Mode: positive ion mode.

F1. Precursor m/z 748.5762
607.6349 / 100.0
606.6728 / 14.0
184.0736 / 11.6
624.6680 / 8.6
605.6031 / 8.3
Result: Best ion formula, uncertain: C41H81NO8P+. What was isolated is the M+2 isotope of that ion. Eluted at 1347 s.

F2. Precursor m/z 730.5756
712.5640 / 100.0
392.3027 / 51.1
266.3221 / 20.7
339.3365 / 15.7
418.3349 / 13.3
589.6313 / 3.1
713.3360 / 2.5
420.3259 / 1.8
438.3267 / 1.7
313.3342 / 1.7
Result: Best ion formula, uncertain: C41H81NO7P+. Eluted at 1382 s.

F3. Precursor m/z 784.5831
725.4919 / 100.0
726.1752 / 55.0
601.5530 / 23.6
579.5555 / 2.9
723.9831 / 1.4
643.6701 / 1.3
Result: Best ion formula, uncertain: C42H84NNaO8P+. Eluted at 1326 s.

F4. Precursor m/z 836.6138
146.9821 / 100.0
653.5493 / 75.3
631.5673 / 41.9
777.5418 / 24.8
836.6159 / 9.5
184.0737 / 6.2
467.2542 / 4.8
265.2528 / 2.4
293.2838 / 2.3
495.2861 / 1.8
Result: Likely formula C46H88NO8P ([M+Na]+, ion C46H88NNaO8P+). Class: Glycerophospholipids. This scan alone may not settle the call. (p = 0.82). Eluted at 1338 s.
Annotated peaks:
- 146.9821 C2H5NaO4P+
- 467.2542 C23H41NaO6P+
- 777.5418 C43H79NaO8P+ (loss of C3H9N)
- 836.6159 precursor

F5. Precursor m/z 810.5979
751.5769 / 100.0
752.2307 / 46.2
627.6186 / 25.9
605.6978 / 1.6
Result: The ion is C44H86NNaO8P+. This scan alone may not settle the call. Much of the strong signal is not assigned to this ion. Eluted at 1337 s.

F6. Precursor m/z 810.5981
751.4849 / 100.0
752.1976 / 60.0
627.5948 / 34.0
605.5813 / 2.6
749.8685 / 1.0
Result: The ion is C44H86NNaO8P+. This scan alone may not settle the call. Much of the strong signal is not assigned to this ion. Eluted at 1329 s.

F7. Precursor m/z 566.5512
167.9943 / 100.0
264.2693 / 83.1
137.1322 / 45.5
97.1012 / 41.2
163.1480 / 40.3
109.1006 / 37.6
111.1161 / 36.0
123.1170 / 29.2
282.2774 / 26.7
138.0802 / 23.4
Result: The ion is C36H72NO3+. (p = 0.97). Eluted at 1355 s.
Annotated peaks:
- 97.1012 C7H13+
- 109.1006 C8H13+
- 111.1161 C8H15+
- 123.1170 C9H15+
- 137.1322 C10H17+
- 163.1480 C12H19+
- 264.2693 C18H34N+

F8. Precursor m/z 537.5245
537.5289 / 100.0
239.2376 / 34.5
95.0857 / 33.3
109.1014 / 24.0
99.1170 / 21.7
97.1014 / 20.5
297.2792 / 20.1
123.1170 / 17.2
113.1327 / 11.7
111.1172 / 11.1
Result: Ranked ion formulas (unconfirmed): C35H69O3+ (72% of fragment height). If right, neutral C35H68O3, [M+H]+. If C35H69O3+: fragment formulas: 297.2792 C19H37O2+, 239.2376 C16H31O+, 123.1170 C9H15+, 113.1327 C8H17+, 111.1172 C8H15+, 109.1014 C8H13+, 99.1170 C7H15+, 97.1014 C7H13+, 95.0857 C7H11+. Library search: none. Eluted at 1359 s.

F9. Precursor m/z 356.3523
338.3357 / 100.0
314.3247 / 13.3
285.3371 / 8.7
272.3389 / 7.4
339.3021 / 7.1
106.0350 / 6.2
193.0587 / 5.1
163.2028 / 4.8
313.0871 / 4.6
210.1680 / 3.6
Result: Best ion formula, uncertain: C22H46NO2+. Much of the strong signal is not assigned to this ion. Eluted at 1373 s.

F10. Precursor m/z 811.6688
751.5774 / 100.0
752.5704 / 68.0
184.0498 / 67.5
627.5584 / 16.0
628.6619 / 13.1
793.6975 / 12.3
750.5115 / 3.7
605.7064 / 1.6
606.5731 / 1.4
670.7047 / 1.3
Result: The ion is C47H92N2O6P+. This scan alone may not settle the call. Much of the strong signal is not assigned to this ion. Eluted at 1347 s.

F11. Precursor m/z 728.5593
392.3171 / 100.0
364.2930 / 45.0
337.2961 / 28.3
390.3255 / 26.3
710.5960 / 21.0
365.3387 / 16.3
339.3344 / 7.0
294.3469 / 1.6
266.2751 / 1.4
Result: A weak lead: PE 36:1, C41H80NO8P, [M+H-H2O]+. This scan alone may not settle the call. (p = 0.69). Eluted at 1334 s.
Annotated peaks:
- 392.3171 C24H42NO3+

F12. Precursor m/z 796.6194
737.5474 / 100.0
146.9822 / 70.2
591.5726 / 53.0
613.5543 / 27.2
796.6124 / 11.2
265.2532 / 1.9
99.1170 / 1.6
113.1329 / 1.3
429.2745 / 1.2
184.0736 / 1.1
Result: Best ion formula, uncertain: C44H88NNaO7P+. Class: Glycerophospholipids. (p = 0.80). Eluted at 1389 s.
Annotated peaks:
- 146.9822 C2H5NaO4P+
- 591.5726 C39H75O3+
- 737.5474 C41H79NaO7P+ (loss of C3H9N)
- 796.6124 precursor

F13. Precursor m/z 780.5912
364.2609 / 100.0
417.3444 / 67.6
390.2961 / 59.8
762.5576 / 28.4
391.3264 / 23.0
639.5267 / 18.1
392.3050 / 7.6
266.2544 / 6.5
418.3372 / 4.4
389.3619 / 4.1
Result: Best ion formula, uncertain: C45H83NO7P+. Eluted at 1362 s.

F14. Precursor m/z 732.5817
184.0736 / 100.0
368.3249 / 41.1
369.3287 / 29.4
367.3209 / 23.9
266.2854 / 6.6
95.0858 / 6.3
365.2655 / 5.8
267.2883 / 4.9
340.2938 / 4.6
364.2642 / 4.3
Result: Best ion formula, uncertain: C41H81NO7P+. What was isolated is the M+2 isotope of that ion. (p = 0.79). Eluted at 1385 s.

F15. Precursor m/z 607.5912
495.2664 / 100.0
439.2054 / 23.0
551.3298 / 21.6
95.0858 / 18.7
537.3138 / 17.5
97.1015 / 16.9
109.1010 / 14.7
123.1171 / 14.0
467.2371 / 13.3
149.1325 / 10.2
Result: By mass alone: 149.1325 C11H17+, 123.1171 C9H15+, 109.1010 C8H13+, 97.1015 C7H13+, 95.0858 C7H11+. No formula scored well. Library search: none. Eluted at 1373 s.

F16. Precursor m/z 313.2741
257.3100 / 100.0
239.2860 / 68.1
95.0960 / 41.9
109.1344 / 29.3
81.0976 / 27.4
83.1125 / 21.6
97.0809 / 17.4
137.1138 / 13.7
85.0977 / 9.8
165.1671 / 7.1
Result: The ion is C19H37O3+. This scan alone may not settle the call. Much of the strong signal is not assigned to this ion. Eluted at 1360 s.

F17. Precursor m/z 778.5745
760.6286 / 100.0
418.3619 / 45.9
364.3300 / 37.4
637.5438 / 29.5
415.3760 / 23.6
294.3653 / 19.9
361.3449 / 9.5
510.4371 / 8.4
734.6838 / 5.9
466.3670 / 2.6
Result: The ion is C45H81NO7P+. This scan alone may not settle the call. Eluted at 1322 s.

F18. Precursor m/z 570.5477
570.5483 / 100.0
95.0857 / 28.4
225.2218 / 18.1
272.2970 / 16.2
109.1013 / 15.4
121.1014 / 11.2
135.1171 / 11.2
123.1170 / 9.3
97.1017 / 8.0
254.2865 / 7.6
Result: Best ion formula, uncertain: C35H72NO4+. This scan alone may not settle the call. (p = 0.52). Eluted at 1369 s.
Annotated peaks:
- 95.0857 C7H11+
- 97.1017 C7H13+
- 109.1013 C8H13+
- 121.1014 C9H13+
- 123.1170 C9H15+
- 135.1171 C10H15+
- 225.2218 C15H29O+
- 570.5483 precursor

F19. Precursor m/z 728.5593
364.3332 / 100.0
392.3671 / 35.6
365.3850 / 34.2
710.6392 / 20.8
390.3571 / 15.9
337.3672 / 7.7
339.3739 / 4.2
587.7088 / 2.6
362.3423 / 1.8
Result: Likely formula C41H78NO7P ([M+H]+, ion C41H79NO7P+). Class: Glycerophospholipids. This scan alone may not settle the call. (p = 0.93). Eluted at 1344 s.
Annotated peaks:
- 390.3571 C22H48NO4+

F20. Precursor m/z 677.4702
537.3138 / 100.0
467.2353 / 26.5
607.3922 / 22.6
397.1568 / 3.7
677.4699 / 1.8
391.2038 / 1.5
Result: Best ion formula, uncertain: C43H66O4P+. (p = 0.67). Eluted at 1365 s.
Annotated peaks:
- 467.2353 C28H36O4P+
- 537.3138 C33H46O4P+
- 607.3922 C38H56O4P+ (loss of C5H10)
- 677.4699 precursor
Ranked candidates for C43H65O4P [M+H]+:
- CCC(C)(C)c1ccc(OP(=O)(Oc2ccc(C(C)(C)CC)cc2C(C)(C)CC)Oc2ccc(C(C)(C)CC)cc2C(C)(C)CC)cc1 (in silico) 17%
- none of these 83%

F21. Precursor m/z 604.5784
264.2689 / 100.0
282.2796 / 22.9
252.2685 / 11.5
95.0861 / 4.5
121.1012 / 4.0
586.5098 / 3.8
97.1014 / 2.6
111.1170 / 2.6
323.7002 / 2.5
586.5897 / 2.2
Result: Ranked ion formulas (unconfirmed): C38H74N3O2+ (61% of fragment height). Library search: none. Eluted at 1375 s.

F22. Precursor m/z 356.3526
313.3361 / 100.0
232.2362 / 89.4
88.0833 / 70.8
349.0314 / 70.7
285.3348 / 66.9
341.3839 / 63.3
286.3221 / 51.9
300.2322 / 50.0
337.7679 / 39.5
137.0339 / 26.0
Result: The ion is C22H46NO2+. Much of the strong signal is not assigned to this ion. Eluted at 1364 s.

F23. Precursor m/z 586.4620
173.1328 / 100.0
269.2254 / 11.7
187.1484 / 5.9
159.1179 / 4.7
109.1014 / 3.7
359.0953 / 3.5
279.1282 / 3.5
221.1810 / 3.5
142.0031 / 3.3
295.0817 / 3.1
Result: Likely Lutein, CC(C=CC=C(C)C=CC1=C(C)CC(O)CC1(C)C)=CC=CC=C(C)C=CC=C(C)C=CC1C(C)=CC(O)CC1(C)C or a close isomer (C40H56O2, [M+NH4]+). Class: Prenol lipids. (p = 0.76). Eluted at 1345 s.
Annotated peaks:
- 159.1179 C12H15+
- 173.1328 C13H17+
- 187.1484 C14H19+
Ranked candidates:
- Lutein, CC(C=CC=C(C)C=CC1=C(C)CC(O)CC1(C)C)=CC=CC=C(C)C=CC=C(C)C=CC1C(C)=CC(O)CC1(C)C as [M+NH4]+ 39%
- Lactucaxanthin, CC(C=CC=C(C)C=CC1C(C)=CC(O)CC1(C)C)=CC=CC=C(C)C=CC=C(C)C=CC1C(C)=CC(O)CC1(C)C as [M+NH4]+ 4%
- C=C(C)C1CCC2(N3CC3)CCC3(C)C(CCC4C5(C)CC=C(C6=CC7C(C6)C7C(=O)OCC)C(C)(C)C5CCC43C)C12 as [M+H]+ 3%
- none of these 54%

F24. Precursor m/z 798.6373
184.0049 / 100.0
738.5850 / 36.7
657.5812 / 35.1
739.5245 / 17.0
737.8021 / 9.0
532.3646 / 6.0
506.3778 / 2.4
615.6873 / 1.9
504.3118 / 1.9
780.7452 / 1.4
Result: Best ion formula, uncertain: C46H89NO7P+. Much of the strong signal is not assigned to this ion. Eluted at 1372 s.

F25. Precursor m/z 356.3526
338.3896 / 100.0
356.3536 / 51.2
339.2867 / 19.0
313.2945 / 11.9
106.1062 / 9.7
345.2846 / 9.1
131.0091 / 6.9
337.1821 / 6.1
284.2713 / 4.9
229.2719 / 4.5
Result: Best ion formula, uncertain: C22H46NO2+. Much of the strong signal is not assigned to this ion. Eluted at 1383 s.

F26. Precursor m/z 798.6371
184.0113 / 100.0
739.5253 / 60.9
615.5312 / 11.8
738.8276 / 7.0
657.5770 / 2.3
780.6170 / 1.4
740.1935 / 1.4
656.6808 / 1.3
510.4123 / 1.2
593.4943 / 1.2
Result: Best ion formula, uncertain: C46H89NO7P+. Much of the strong signal is not assigned to this ion. Eluted at 1346 s.

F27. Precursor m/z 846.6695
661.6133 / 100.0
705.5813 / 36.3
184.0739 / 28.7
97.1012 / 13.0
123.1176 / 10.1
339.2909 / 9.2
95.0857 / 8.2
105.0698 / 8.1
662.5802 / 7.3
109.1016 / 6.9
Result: By mass alone: 123.1176 C9H15+, 109.1016 C8H13+, 105.0698 C8H9+, 97.1012 C7H13+, 95.0857 C7H11+. No formula scored well. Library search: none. Eluted at 1340 s.

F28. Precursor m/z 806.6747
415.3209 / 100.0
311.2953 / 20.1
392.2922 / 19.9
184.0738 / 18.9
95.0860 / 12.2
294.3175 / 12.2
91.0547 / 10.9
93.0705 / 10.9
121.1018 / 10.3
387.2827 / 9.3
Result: By mass alone: 121.1018 C9H13+, 95.0860 C7H11+, 93.0705 C7H9+, 91.0547 C7H7+. No formula scored well. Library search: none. Eluted at 1378 s.

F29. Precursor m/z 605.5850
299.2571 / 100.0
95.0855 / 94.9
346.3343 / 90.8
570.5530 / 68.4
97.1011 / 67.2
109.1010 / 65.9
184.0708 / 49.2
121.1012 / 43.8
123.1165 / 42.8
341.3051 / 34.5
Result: Reads as inorganic or metal-containing ion. This scan alone may not settle the call. (p = 0.78). Eluted at 1369 s.

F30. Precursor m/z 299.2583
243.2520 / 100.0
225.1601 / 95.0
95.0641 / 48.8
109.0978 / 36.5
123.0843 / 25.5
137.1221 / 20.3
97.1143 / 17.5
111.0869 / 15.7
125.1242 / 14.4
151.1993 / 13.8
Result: The ion is C18H35O3+. This scan alone may not settle the call. Much of the strong signal is not assigned to this ion. Eluted at 1371 s.

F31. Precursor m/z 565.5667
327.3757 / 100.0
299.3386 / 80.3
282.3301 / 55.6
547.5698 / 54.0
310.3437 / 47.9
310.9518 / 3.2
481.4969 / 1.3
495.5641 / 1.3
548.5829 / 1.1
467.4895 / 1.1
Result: The ion is C36H73N2O2+. This scan alone may not settle the call. Eluted at 1381 s.

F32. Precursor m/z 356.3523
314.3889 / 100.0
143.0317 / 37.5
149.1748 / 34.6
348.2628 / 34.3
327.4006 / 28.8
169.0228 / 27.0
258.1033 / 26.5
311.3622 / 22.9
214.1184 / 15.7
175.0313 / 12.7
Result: The ion is C22H46NO2+. Much of the strong signal is not assigned to this ion. Eluted at 1346 s.

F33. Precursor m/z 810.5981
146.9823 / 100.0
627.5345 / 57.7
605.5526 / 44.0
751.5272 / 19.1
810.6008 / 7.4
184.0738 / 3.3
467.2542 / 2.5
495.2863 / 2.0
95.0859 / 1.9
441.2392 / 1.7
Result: The ion is C44H86NNaO8P+. This scan alone may not settle the call. (p = 0.92). Eluted at 1328 s.
Annotated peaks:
- 146.9823 C2H5NaO4P+
- 605.5526 C39H73O4+
- 751.5272 C41H77NaO8P+ (loss of C3H9N)
- 810.6008 precursor

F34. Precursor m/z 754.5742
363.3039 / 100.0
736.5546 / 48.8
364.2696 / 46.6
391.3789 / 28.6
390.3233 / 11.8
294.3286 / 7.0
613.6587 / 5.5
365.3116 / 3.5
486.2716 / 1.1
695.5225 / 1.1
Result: Best ion formula, uncertain: C43H81NO7P+. This scan alone may not settle the call. Eluted at 1354 s.

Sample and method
Sample origin: Homo sapiens
Mass spectrometer: LTQ Orbitrap Velos
Preparation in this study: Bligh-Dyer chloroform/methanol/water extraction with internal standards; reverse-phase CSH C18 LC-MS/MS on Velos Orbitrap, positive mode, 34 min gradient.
Time: 48 h
Material: cells
Treatment: viral protein NSP5 C145A mutant plasmid
Strain: HEK293T
Project: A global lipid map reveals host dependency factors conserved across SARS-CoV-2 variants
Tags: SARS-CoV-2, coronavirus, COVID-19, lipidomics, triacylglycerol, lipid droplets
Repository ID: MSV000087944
